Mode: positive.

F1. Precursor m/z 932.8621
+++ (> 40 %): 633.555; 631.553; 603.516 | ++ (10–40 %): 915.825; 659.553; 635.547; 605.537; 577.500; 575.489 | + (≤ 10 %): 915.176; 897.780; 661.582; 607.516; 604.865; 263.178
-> The ion is C59H114NO6+. A better scan would help confirm this. tR 1755 s.

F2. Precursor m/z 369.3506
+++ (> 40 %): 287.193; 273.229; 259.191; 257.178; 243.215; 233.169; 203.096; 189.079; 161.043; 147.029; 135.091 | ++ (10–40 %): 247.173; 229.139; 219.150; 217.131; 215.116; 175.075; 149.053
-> Ion formula probably C27H45+. A better scan would help confirm this. Much of the strong signal is not assigned to this ion. tR 1789 s.

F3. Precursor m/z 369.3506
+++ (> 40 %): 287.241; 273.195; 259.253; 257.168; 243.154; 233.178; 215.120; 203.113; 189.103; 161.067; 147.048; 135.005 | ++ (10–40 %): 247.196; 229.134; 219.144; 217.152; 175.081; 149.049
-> The ion is C27H45+. A better scan would help confirm this. Much of the strong signal is not assigned to this ion. tR 1754 s.

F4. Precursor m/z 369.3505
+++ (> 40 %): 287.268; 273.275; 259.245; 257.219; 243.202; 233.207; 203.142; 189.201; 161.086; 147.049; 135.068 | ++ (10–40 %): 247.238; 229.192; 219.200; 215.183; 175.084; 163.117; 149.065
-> The ion is C27H45+. A better scan would help confirm this. Much of the strong signal is not assigned to this ion. tR 1777 s.

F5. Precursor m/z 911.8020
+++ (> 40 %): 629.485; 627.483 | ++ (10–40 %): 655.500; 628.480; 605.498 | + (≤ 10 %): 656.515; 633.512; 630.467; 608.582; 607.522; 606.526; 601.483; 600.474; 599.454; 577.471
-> The ion is C57H108NaO6+. A better scan would help confirm this. Much of the strong signal is not assigned to this ion. tR 1750 s.

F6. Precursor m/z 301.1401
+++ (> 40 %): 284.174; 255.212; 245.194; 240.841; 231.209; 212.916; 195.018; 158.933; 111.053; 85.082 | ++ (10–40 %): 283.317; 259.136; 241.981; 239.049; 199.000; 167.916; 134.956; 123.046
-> Ion formula probably C16H22NaO4+. A better scan would help confirm this. tR 1781 s.

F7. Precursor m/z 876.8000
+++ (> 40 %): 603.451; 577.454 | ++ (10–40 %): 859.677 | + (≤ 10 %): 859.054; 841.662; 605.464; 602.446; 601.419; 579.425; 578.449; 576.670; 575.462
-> The ion is C55H106NO6+. A better scan would help confirm this. Much of the strong signal is not assigned to this ion. tR 1767 s.

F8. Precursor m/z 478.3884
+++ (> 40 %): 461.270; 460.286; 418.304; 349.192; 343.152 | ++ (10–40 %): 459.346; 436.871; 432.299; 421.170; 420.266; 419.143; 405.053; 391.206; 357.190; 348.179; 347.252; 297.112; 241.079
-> Ion formula probably C29H52NO4+. Much of the strong signal is not assigned to this ion. tR 1787 s.

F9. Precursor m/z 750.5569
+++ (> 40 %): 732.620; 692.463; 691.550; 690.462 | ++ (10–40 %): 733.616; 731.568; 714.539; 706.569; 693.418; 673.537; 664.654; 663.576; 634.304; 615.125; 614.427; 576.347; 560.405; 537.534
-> Precursor loses 2 H2O to 714.539, CO2 to 706.569. tR 1775 s.

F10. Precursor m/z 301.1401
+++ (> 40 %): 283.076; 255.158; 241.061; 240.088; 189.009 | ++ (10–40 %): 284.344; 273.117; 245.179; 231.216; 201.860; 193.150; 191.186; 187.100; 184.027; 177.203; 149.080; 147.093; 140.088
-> Ion formula probably C16H22NaO4+. A better scan would help confirm this. tR 1758 s.

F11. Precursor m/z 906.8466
+++ (> 40 %): 607.481; 605.537 [C38H71NO4+•] | ++ (10–40 %): 633.530 | + (≤ 10 %): 889.697; 625.467; 623.421; 579.504; 577.481
-> Ion formula probably C57H112NO6+. A better scan would help confirm this. tR 1748 s.

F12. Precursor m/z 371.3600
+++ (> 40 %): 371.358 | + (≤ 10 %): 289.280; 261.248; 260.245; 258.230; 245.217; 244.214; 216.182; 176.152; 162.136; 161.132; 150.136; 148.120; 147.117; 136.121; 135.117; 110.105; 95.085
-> Fragments with one fitting formula: 161.132 C12H17+, 147.117 C11H15+, 135.117 C10H15+, 95.085 C7H11+. tR 1746 s.

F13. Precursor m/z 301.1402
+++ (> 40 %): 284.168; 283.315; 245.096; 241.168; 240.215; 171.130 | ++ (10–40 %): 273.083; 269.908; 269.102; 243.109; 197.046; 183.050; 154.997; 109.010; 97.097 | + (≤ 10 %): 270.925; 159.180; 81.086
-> Ion formula probably C16H22NaO4+. A better scan would help confirm this. Much of the strong signal is not assigned to this ion. tR 1769 s.

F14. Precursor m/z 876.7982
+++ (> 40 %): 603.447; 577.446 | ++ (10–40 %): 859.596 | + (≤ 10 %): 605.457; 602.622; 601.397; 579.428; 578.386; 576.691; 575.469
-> The ion is C55H106NO6+. A better scan would help confirm this. Much of the strong signal is not assigned to this ion. tR 1755 s.

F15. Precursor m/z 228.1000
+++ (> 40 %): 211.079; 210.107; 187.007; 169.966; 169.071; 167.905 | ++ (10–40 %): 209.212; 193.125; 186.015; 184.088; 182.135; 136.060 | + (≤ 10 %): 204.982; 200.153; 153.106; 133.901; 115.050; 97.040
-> Fragments with one fitting formula: 97.040 C4H5N2O+. tR 1778 s.

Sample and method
Species: Homo sapiens
Mass spectrometer: LTQ Velos ETD
Method: LC-MS/MS lipidomics, positive mode
Clinical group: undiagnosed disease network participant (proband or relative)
Material: blood plasma
Dataset: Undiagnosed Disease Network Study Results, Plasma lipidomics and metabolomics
